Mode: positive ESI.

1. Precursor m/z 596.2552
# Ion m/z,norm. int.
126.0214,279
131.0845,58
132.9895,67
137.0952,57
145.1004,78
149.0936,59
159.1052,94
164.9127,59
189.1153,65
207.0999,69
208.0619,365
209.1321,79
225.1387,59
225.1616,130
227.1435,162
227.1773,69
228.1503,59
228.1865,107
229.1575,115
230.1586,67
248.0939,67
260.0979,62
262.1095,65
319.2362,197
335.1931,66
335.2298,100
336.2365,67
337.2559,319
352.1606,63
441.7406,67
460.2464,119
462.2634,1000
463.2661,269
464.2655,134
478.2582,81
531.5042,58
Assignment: C26H46NO10S2+; most likely C26H45NO10S2 as [M+H]+. No structure assigned. It comes off at 7.5 min.
Peaks:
  126.0214 C2H8NO3S+
  145.1004 C11H13+
  208.0619 C10H10NO4+
  209.1321 C16H17+
  227.1435 C16H19O+
  228.1865 C17H24+•
  230.1586 C12H24NOS+
  260.0979 C7H18NO9+
  337.2559 C21H37OS+
Structure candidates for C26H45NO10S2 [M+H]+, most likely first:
  0.45 3-Sulfocholyltaurine, CC(CCC(=O)NCCS(=O)(=O)O)C1CCC2C3C(O)CC4CC(OS(=O)(=O)O)CCC4(C)C3CC(O)C12C
  0.14 CC(CCC(=O)NCCS(=O)(=O)O)C1CCC2C3C(OS(=O)(=O)O)CC4CC(O)CCC4(C)C3CC(O)C12C
  0.03 CC(CCC(=O)NCCS(=O)(=O)O)C1CCC2C3C(O)CC4CC(O)CCC4(C)C3CC(OS(=O)(=O)O)C12C (in silico)
  0.38 none of these

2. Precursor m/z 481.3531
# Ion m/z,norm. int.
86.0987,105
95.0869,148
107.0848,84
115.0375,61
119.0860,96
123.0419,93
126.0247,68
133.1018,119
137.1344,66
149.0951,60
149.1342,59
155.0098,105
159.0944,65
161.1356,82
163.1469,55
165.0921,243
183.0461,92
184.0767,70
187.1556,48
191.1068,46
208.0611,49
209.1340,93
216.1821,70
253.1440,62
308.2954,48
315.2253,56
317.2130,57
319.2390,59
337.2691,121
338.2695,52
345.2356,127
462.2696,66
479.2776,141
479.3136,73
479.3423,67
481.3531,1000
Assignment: By mass alone: 133.1018 C10H13+, 119.0860 C9H11+. It comes off at 7.6 min.

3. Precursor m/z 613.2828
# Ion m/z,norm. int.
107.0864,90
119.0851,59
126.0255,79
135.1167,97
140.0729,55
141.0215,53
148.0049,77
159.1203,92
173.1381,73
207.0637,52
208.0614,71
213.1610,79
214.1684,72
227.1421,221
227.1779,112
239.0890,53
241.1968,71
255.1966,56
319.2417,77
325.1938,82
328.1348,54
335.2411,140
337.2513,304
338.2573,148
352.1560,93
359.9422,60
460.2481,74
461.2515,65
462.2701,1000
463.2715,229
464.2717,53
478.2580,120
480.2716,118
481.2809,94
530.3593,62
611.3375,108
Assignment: By mass alone: 135.1167 C10H15+, 119.0851 C9H11+, 107.0864 C8H11+. It comes off at 7.7 min.

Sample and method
Source: Mus musculus
Mass spectrometer: maXis 4G
Study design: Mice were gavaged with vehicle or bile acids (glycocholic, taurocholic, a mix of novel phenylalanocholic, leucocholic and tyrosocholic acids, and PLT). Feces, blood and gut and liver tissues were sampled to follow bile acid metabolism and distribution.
Treatment: glycocholic acid gavage
Extract: methanol-water (7:3)
Material: feces
Dataset: Bile acids gavage experiment
